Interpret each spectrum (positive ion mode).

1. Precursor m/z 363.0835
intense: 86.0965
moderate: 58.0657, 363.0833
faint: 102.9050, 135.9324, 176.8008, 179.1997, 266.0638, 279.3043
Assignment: Formula candidates: C17H19N2O3S2+ (61% of fragment height). Top candidate: [M+H]+ of C17H18N2O3S2. If C17H19N2O3S2+: peaks explained: 266.0638 C16H12NOS+, 86.0965 C5H12N+, 58.0657 C3H8N+. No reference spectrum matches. Retention 1.9 min.

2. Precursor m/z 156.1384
intense: 58.0656 [C3H8N+ loss of C6H10O], 156.1384 [precursor]
moderate: 72.9374, 132.9775, 138.1275 [C9H16N+ loss of H2O]
faint: 73.9379, 83.0493 [C5H7O+ loss of C4H11N], 90.9476, 98.0964 [C6H12N+ loss of C3H6O], 100.0759 [C5H10NO+ loss of C4H8], 113.9637, 114.9654, 130.9818, 131.9739
Assignment: Likely Triacetonamine, CC1(C)CC(=O)CC(C)(C)N1 (C9H17NO, [M+H]+). Confidence 0.85. Retention 0.4 min.
Chance of each structure for C9H17NO [M+H]+: Triacetonamine, CC1(C)CC(=O)CC(C)(C)N1, p=0.85 | not listed, p=0.15

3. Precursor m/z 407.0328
intense: 86.0966 [C5H12N+]
moderate: 58.0657 [C3H8N+], 407.0334 [precursor]
faint: 86.0290, 92.9065, 161.0107, 182.9155, 211.2588, 297.2935
Assignment: C15H25Br2N2O+; most likely C15H24Br2N2O as [M+H]+. No structure assigned. Confidence 0.74. Retention 1.8 min.
Chance of each structure for C15H24Br2N2O [M+H]+: Aplysamine-1, CN(C)CCCOc1c(Br)cc(CCN(C)C)cc1Br, p=0.42 | CCC(N)Cc1cc(Br)c(OCCCN(C)C)c(Br)c1, p=0.04 | CNCCCc1cc(Br)c(OCCCN(C)C)c(Br)c1 (in silico), p=0.04 | not listed, p=0.50

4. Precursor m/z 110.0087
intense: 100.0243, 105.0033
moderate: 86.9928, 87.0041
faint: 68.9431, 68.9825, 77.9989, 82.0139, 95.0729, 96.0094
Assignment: Probably not a sample metabolite as such: magnesium adduct ion, MgC3H4NO2+. Confidence 0.96. Retention 0.3 min.

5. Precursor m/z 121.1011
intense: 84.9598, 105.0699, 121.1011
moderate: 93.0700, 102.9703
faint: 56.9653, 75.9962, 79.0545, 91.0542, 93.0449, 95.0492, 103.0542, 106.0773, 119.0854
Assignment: Ion formula C9H13+; adduct and structure open. Retention 0.4 min.

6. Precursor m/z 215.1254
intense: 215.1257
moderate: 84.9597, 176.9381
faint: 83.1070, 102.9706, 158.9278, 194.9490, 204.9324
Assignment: Likely inorganic or metal-containing ion. Confidence 0.80. Retention 2.1 min.

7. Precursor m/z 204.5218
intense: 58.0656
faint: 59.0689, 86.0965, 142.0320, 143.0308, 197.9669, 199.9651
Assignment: Formula: undetermined. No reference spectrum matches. Retention 2.0 min.

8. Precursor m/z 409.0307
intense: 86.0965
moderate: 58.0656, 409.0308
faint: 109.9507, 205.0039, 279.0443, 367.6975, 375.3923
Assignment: Low-mass fragments fit 86.0965 C5H12N+, 58.0656 C3H8N+. Formula candidates: C20H13N2O4S2+ (79% of fragment height). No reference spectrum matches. Retention 1.9 min.

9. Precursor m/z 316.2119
intense: 216.1230 [C10H18NO4+ loss of C6H12O], 316.2117 [precursor]
moderate: 159.0652 [C7H11O4+ loss of C9H19NO], 176.0920 [C7H14NO4+ loss of C9H16O]
faint: 81.0700 [C6H9+], 84.0554, 84.0807 [C5H10N+], 85.0650 [C5H9O+], 99.0438 [C5H7O2+], 102.0913 [C5H12NO+], 112.8826, 115.0388 [C5H7O3+], 123.1170 [C9H15+ loss of C7H15NO5], 144.0652
Assignment: Tentatively COC(=O)CCC(=O)OCCN1C(C)(C)CC(O)CC1(C)C (C16H29NO5, [M+H]+). Confidence 0.66. Retention 1.5 min.
Chance of each structure for C16H29NO5 [M+H]+: COC(=O)CCC(=O)OCCN1C(C)(C)CC(O)CC1(C)C, p=0.66 | C=C(CC(=O)OC)OOCCN1C(C)(C)CC(O)CC1(C)C, p=0.06 | COC(=O)CCC(=O)OCCN1C(C)(C)CCC(O)C1(C)C, p=0.03 | not listed, p=0.25

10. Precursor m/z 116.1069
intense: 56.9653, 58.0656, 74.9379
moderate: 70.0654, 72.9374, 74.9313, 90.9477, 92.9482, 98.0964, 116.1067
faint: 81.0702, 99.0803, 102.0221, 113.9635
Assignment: Ion formula C6H14NO+; adduct and structure open. Much of the strong signal is not assigned to this ion. Retention 0.4 min.

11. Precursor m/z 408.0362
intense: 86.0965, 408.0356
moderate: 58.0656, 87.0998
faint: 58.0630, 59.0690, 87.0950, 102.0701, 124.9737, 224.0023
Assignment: Best ion formula, uncertain: C15H25Br2N2O+. The selected precursor is its M+1 isotope peak. Confidence 0.56. Retention 2.0 min.

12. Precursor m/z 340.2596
intense: 209.1646 [C12H21N2O+ loss of C6H13NO2], 322.2492 [C18H32N3O2+ loss of H2O], 340.2594 [precursor]
moderate: 96.0808 [C6H10N+], 114.0914 [C6H12NO+], 227.1758 [C12H23N2O2+ loss of C6H11NO]
faint: 102.9200, 113.1074 [C6H13N2+], 133.8864, 162.1855, 226.1908 [C12H24N3O+ loss of C6H10O2]
Assignment: Likely O=C1CCCCCNC(=O)CCCCCNC(=O)CCCCCN1 (C18H33N3O3, [M+H]+). Confidence 0.74. Retention 2.5 min.
Chance of each structure for C18H33N3O3 [M+H]+: O=C1CCCCCNC(=O)CCCCCNC(=O)CCCCCN1, p=0.74 | not listed, p=0.26

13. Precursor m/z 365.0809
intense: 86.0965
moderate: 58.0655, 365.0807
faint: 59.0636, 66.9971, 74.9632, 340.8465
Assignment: Low-mass fragments fit 86.0965 C5H12N+, 58.0655 C3H8N+. Formula candidates: C18H19Cl2N2O2+ (73% of fragment height). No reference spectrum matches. Retention 1.9 min.

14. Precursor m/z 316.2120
intense: 216.1228 [C10H18NO4+ loss of C6H12O], 316.2112 [precursor]
moderate: 159.0656 [C7H11O4+ loss of C9H19NO], 176.0917 [C7H14NO4+ loss of C9H16O]
faint: 61.0871, 81.9981, 85.0648 [C5H9O+], 99.0439 [C5H7O2+], 115.0391 [C5H7O3+], 144.0655 [C6H10NO3+ loss of C10H20O2], 156.9480
Assignment: Tentatively COC(=O)CCC(=O)OCCN1C(C)(C)CC(O)CC1(C)C (C16H29NO5, [M+H]+). Confidence 0.64. Retention 1.1 min.
Chance of each structure for C16H29NO5 [M+H]+: COC(=O)CCC(=O)OCCN1C(C)(C)CC(O)CC1(C)C, p=0.64 | C=C(CC(=O)OC)OOCCN1C(C)(C)CC(O)CC1(C)C, p=0.06 | COC(=O)CCC(=O)OCCN1C(C)(C)CCC(O)C1(C)C, p=0.03 | not listed, p=0.27

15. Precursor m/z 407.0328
intense: 86.0965 [C5H12N+]
moderate: 58.0656 [C3H8N+], 407.0329 [precursor]
Assignment: C15H25Br2N2O+; most likely C15H24Br2N2O as [M+H]+. No structure assigned. Confidence 0.80. Retention 2.2 min.
Chance of each structure for C15H24Br2N2O [M+H]+: Aplysamine-1, CN(C)CCCOc1c(Br)cc(CCN(C)C)cc1Br, p=0.46 | CNCCCc1cc(Br)c(OCCCN(C)C)c(Br)c1 (in silico), p=0.03 | not listed, p=0.51

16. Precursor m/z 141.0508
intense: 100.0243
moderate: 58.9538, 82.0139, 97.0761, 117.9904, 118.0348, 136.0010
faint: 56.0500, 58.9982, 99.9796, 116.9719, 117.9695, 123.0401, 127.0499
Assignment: Probably not a sample metabolite as such: magnesium adduct ion, MgC4H9N2O2+. Confidence 0.76. Retention 0.3 min.

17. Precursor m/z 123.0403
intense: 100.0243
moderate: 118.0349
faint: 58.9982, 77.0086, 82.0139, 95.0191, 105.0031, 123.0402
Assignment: Probably not a sample metabolite as such: magnesium adduct ion, MgC4H7N2O+. Confidence 0.89. Retention 0.2 min.

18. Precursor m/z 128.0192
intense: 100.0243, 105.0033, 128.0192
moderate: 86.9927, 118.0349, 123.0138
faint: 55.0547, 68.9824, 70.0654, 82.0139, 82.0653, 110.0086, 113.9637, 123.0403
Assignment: Probably not a sample metabolite as such: magnesium adduct ion, MgC3H6NO3+. Confidence 0.73. Retention 0.3 min.

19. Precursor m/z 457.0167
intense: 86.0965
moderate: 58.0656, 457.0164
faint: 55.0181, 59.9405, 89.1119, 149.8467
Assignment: Low-mass fragments fit 86.0965 C5H12N+, 58.0656 C3H8N+. Formula candidates: C11H15N4O12P2+ (80% of fragment height); C20H13N2O7S2+ (80% of fragment height). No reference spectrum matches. Retention 2.4 min.

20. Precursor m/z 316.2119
intense: 102.0913 [C5H12NO+]
moderate: 316.2126 [precursor]
faint: 62.0604 [C2H8NO+], 69.8812, 81.0702 [C6H9+], 115.0389 [C5H7O3+], 123.1165 [C9H15+ loss of C7H15NO5], 248.9532
Assignment: C16H30NO5+; most likely C16H29NO5 as [M+H]+. No structure assigned. Confidence 0.89. Retention 2.0 min.
Chance of each structure for C16H29NO5 [M+H]+: COC(=O)CCC(=O)OCCN1C(C)(C)CC(O)CC1(C)C, p=0.11 | CC1(C)CC(OC(=O)CCCC(=O)O)CC(C)(C)N1CCO (in silico), p=0.03 | COC(=O)CCC(=O)OC1CC(C)(C)N(CCO)C(C)(C)C1 (in silico), p=0.03 | not listed, p=0.83

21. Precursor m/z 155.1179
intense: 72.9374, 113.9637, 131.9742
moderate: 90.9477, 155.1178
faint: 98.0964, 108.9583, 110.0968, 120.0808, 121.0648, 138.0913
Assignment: Best ion formula, uncertain: C8H15N2O+. Much of the strong signal is not assigned to this ion. Retention 0.5 min.

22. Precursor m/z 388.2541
intense: 89.0597 [C4H9O2+ (*CCOCCO)], 133.0860 [C6H13O3+ (*CCOCCOCCO)]
moderate: 177.1125 [C8H17O4+ (*CCOCCOCCOCCO)], 371.2283 [C16H35O9+ loss of NH3]
faint: 125.0252, 221.1361, 238.3010, 247.1666, 320.6949
Assignment: Likely Octaethylene glycol, OCCOCCOCCOCCOCCOCCOCCOCCO (C16H34O9, [M+NH4]+). Likely class: Organooxygen compounds. Confidence 0.89. Retention 2.5 min.
Chance of each structure for C16H34O9 [M+NH4]+: Octaethylene glycol, OCCOCCOCCOCCOCCOCCOCCOCCO, p=0.89 | not listed, p=0.11

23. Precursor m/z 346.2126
intense: 152.1071 [C9H14NO+ loss of C10H14N2O2], 176.1069 [C11H14NO+ loss of C8H14N2O2]
moderate: 124.0755 [C7H10NO+], 126.0913 [C7H12NO+], 150.0914 [C9H12NO+ loss of C10H16N2O2], 178.1225 [C11H16NO+ loss of C8H12N2O2], 261.1592 [C15H21N2O2+ loss of C4H7NO]
faint: 84.0446 [C4H6NO+], 122.0960 [C8H12N+], 138.0910 [C8H12NO+], 217.8738, 217.9628, 221.1272, 346.2136 [precursor]
Assignment: Best ion formula, uncertain: C19H28N3O3+. Confidence 0.60. Retention 2.4 min.

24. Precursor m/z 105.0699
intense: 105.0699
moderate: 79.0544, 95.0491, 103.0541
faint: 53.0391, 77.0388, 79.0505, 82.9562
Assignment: Ion formula C8H9+; adduct and structure open. Retention 0.5 min.

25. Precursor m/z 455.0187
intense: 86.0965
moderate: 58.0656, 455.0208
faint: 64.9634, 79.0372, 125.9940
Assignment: Low-mass fragments fit 86.0965 C5H12N+, 58.0656 C3H8N+. Formula: undetermined. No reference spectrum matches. Retention 2.4 min.

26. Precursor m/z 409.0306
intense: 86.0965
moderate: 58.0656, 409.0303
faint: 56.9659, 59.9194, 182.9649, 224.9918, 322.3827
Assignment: Low-mass fragments fit 86.0965 C5H12N+, 58.0656 C3H8N+. Formula candidates: C20H13N2O4S2+ (84% of fragment height). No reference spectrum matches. Retention 2.3 min.

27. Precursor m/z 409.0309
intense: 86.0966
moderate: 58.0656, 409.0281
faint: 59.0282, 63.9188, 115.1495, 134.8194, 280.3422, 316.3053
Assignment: Low-mass fragments fit 86.0966 C5H12N+, 58.0656 C3H8N+. Formula candidates: C20H13N2O4S2+ (52% of fragment height); C18H19BrClN2O2+ (52% of fragment height). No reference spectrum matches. Retention 1.5 min.

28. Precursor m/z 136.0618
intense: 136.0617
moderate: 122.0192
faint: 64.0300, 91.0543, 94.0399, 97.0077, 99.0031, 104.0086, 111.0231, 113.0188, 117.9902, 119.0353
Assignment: Ion formula C5H6N5+; adduct and structure open. Retention 0.3 min.

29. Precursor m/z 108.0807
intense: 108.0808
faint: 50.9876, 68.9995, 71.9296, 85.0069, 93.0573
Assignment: C7H10N+; most likely C7H9N as [M+H]+. No structure assigned. Retention 0.5 min.

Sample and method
Mass spectrometer: Q Exactive
Run type: blank
Method: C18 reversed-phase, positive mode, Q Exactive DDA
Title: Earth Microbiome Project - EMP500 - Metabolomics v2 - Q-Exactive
